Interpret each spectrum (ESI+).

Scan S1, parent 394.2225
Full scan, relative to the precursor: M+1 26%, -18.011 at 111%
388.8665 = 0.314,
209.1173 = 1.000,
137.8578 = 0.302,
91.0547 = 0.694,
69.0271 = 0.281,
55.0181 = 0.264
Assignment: Ion formula probably C21H32NO6+. Elutes at 0.5 min. Energy setting: 30.

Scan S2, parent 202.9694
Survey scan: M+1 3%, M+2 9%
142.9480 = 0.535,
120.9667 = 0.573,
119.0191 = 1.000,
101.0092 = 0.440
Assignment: Likely inorganic or metal-containing ion. A better scan would help confirm this. Elutes at 0.5 min. Energy setting: 30.

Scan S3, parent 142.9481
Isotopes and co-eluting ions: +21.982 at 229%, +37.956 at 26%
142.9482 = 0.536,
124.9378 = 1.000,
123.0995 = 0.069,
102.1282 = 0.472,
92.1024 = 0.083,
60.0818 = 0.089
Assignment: Precursor loses H2O to 124.9378. Elutes at 0.5 min. Energy setting: 30.

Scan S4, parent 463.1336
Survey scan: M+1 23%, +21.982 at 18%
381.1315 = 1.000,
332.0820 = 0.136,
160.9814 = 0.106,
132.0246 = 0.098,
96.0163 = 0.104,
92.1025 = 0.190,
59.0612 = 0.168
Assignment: Low-mass fragments fit 59.0612 C2H7N2+. Tentative formulas, best first: C23H20FN6O2S+ (86% of fragment height). Elutes at 0.5 min. Energy setting: 30.

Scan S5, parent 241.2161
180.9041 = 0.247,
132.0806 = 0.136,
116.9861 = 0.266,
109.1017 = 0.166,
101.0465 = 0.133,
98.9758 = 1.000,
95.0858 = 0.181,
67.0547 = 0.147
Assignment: Low-mass fragments fit 109.1017 C8H13+, 95.0858 C7H11+, 67.0547 C5H7+. The spectrum may be mixed. Elutes at 0.5 min. Energy setting: 30.

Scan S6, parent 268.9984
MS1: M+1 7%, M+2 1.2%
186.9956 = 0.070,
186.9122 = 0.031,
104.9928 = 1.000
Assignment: Reads as salt cluster ion (C6H9O6Na4+). Elutes at 0.5 min. Energy setting: 30.

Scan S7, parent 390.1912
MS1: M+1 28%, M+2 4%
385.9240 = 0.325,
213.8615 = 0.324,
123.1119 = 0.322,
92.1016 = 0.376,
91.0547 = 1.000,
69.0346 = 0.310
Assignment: Ion formula probably C21H28NO6+. Much of the strong signal is not assigned to this ion. Elutes at 0.5 min. Energy setting: 30.

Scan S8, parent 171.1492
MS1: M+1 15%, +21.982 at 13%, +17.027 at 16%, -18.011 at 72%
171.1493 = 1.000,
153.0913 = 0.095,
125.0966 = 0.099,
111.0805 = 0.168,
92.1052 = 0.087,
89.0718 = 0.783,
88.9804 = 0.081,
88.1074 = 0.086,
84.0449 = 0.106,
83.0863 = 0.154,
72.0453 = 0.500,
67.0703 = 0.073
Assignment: Tentatively 3-Cyclohexyl-1,1-dimethylurea, CN(C)C(=O)NC1CCCCC1 (C9H18N2O, [M+H]+). Elutes at 0.5 min. Energy setting: 30.
Peak formulas, by exact mass: 72.0453: C3H6NO+ | 83.0863: C6H11+ | 84.0449: C4H6NO+ | 89.0718: C3H9N2O+ | 111.0805: C7H11O+ | 125.0966: C8H13O+ | 171.1493: precursor
Chance of each structure for C9H18N2O [M+H]+: 63% 3-Cyclohexyl-1,1-dimethylurea, CN(C)C(=O)NC1CCCCC1 | 37% none of these

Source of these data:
Source: Homo sapiens
Mass spectrometer: Thermo Q Exactive Orbitrap
Run details: material: melanoma cells; strain: A375; method: positive ion mode, C18 reversed phase; extract: methanol; chromatography: Reversed phase; Phenomenex Kinetex C18 (30 x 2.1mm,1.7 um)
Project: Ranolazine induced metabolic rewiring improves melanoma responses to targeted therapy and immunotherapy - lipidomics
